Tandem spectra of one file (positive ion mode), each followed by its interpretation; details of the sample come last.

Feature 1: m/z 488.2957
488.2975 (999, C26H43NNaO6+ precursor), 413.2633 (189, C24H38NaO4+ (loss of C2H5NO2)), 470.2961 (97), 412.2895 (94, C26H38NO3+ (loss of H5NaO3)), 452.2752 (88), 485.2816 (84), 486.2477 (74), 183.1110 (68), 338.2578 (67), 103.0394 (61, C4H7O3+), 168.1127 (61), 444.6616 (61), 400.1889 (60), 239.1355 (55), 456.2494 (55), 238.1532 (54), 408.2743 (53), 414.2654 (47), 319.2479 (44, C17H35O5+), 431.3013 (44), 485.7939 (41)
Annotation: [M+Na]+ of C26H43NO6; a weak lead is glycocholic acid, CC(CCC(=O)NCC(=O)O)C1CCC2C3C(O)CC4CC(O)CCC4(C)C3CC(O)C12C or something close to it. A better scan would help confirm this. Elutes at 3.9 min.

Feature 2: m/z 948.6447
488.2982 (999), 412.2851 (330), 430.2928 (293), 466.3138 (143), 489.3054 (143), 932.6244 (116, C51H86N3O12+ (loss of CH4)), 931.6189 (103, C52H87N2O12+ (loss of NH3)), 337.2532 (94, C24H33O+), 504.2603 (88), 413.2865 (75), 448.3080 (74, C26H42NO5+), 431.3005 (59, C23H43O7+), 933.6288 (55), 948.6440 (49, C52H90N3O12+ precursor), 505.2645 (46), 483.3395 (45), 717.9385 (44), 484.3504 (43), 467.3169 (37), 718.4457 (37), 736.9183 (31), 432.3014 (28), 338.2574 (27), 934.6288 (27), 319.2480 (25), 490.2972 (25), 481.3350 (25), 718.9434 (25), 449.3139 (23), 92.9027 (20), 487.8744 (20)
Annotation: [2M+NH4]+ of C26H43NO6; probably glycocholic acid, CC(CCC(=O)NCC(=O)O)C1CCC2C3C(O)CC4CC(O)CCC4(C)C3CC(O)C12C or a near isomer. This ion alone may not settle the call. Elutes at 4.2 min.

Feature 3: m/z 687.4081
340.2281 (999, C22H30NO2+), 687.4106 (759, C40H55N4O6+ precursor), 134.0964 (747, C9H12N+), 341.2293 (351), 496.3155 (208), 246.1118 (112, C14H16NO3+), 312.2312 (110), 135.0997 (76), 497.3211 (74), 412.2621 (57), 247.1140 (54), 140.0724 (54, C7H10NO2+), 164.1036 (44, C5H14N3O3+), 95.0828 (42), 411.2612 (41), 277.1534 (38), 342.2306 (31), 100.1267 (30), 127.0766 (27), 547.5408 (27), 295.9813 (27), 92.0782 (26), 161.1307 (26), 111.0831 (24), 105.0697 (22), 685.3874 (22), 119.0832 (21), 202.1217 (20)
Annotation: Likely formula C40H54N4O6 ([M+H]+, ion C40H55N4O6+). Class: Carboxylic acids and derivatives. Elutes at 6.3 min.

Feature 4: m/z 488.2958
488.2968 (999, C26H43NNaO6+ precursor), 412.2840 (93), 413.2738 (88), 470.2903 (80, C26H41NNaO5+ (loss of H2O)), 485.7900 (65), 431.2966 (61), 414.2682 (60, C25H36NO4+ (loss of CH7NaO2)), 430.2988 (57, C26H40NO4+ (loss of H3NaO2)), 486.2480 (51), 147.1186 (39, C11H15+), 466.3142 (33), 485.2870 (28), 209.1324 (26), 199.1455 (24), 448.3118 (24), 486.7915 (23), 337.2520 (22), 449.3080 (22), 171.1169 (22, C13H15+), 468.3152 (22), 467.7919 (22), 237.1617 (21), 339.2617 (21), 145.1043 (21), 346.2264 (21), 471.2920 (20), 467.2820 (19), 474.2548 (19), 194.1035 (19, C7H16NO5+), 256.1949 (19), 227.1808 (17, C17H23+), 105.0711 (16, C8H9+), 227.1395 (16, C14H20NaO+), 267.2581 (15), 123.1064 (15), 373.2521 (15)
Annotation: Ion formula probably C26H43NNaO6+. Class: Steroids and steroid derivatives. Elutes at 4.2 min.

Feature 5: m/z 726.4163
726.4182 (999, C40H57N5NaO6+ precursor), 387.1982 (51), 397.1826 (51), 371.6963 (38), 723.9093 (35), 724.4128 (30), 316.1606 (29), 362.2084 (27), 250.1741 (25, C10H24N3O4+), 363.2071 (21), 723.4072 (19), 451.2553 (19), 405.2531 (18), 391.1670 (16), 365.2802 (14), 724.4850 (13), 371.1850 (11), 388.2007 (11), 526.2528 (11), 251.1852 (10), 549.4030 (10), 252.1951 (10), 372.6904 (10), 498.0029 (10), 724.9116 (10), 499.7050 (9), 266.1452 (9), 317.1752 (9), 398.1824 (9), 372.1880 (9), 536.3016 (9), 456.2273 (9), 527.2575 (8), 370.1729 (8), 490.2953 (7), 366.2962 (7)
Annotation: [M+Na]+ of C40H57N5O6; a weak lead is Carmabin A, C#CCCCCC(C)CC(C)C(=O)N(C)C(Cc1ccccc1)C(=O)NC(C)C(=O)N(C)C(C)C(=O)N(C)C(Cc1ccc(OC)cc1)C(N)=O or something close to it. Class: Carboxylic acids and derivatives. This ion alone may not settle the call. Elutes at 6.3 min.

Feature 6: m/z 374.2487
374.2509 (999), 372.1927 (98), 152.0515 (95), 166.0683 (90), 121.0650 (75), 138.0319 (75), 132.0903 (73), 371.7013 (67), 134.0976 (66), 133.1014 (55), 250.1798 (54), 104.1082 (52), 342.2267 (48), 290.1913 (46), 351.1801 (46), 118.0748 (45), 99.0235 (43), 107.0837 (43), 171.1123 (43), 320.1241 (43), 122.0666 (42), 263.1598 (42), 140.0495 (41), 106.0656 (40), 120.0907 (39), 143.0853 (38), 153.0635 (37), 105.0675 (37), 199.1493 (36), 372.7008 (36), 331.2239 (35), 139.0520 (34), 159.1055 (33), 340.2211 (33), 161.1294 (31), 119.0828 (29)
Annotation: Likely formula C23H35NOS ([M+H]+, ion C23H36NOS+). Elutes at 5.7 min.

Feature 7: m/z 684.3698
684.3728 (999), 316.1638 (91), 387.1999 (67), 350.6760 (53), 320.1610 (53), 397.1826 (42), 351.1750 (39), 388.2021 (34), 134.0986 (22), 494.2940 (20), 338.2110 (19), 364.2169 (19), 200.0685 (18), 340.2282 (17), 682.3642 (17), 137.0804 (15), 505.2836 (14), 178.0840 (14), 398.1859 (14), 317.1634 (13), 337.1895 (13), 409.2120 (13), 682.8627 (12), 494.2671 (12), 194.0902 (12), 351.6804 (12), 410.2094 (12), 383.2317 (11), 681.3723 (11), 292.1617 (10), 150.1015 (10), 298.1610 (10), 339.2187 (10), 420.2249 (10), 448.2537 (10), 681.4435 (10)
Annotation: Ion formula probably C37H51N5NaO6+. Elutes at 4.9 min.
Possible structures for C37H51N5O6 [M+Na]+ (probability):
- Dragomabin, C#CCCCCC(C)C(=O)N(C)C(Cc1ccccc1)C(=O)NC(C)C(=O)N(C)C(C)C(=O)N(C)C(Cc1ccc(OC)cc1)C(N)=O, p=0.43
- not listed, p=0.57

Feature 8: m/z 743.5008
268.1892 (999), 381.2720 (575), 565.3960 (321), 269.1942 (232), 127.1120 (187, C8H15O+), 563.3649 (167, C31H51N2O7+), 382.2809 (165), 240.1926 (137), 566.4090 (125), 155.1098 (107), 513.6860 (107), 427.1934 (95), 380.2107 (94), 727.4796 (92, C39H63N6O7+ (loss of CH4)), 266.1716 (84, C10H24N3O5+), 383.3002 (82), 264.1723 (74), 382.7235 (68), 567.4091 (67), 571.7449 (67), 391.2238 (63)
Annotation: Ion formula probably C40H67N6O7+. Elutes at 4.7 min.
Possible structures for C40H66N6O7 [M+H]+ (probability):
- Almiramide A, CC(=O)CCCCC(C)C(=O)N(C)C(C(=O)N(C)C(C(=O)NC(C(=O)N(C)C(C)C(=O)N(C)C(Cc1ccccc1)C(N)=O)C(C)C)C(C)C)C(C)C, p=0.34
- not listed, p=0.66

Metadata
Source: Cyanobacteria
Instrument: maXis
Preparation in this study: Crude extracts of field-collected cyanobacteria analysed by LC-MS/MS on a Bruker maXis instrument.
Method: maXis LC-MS/MS
Material: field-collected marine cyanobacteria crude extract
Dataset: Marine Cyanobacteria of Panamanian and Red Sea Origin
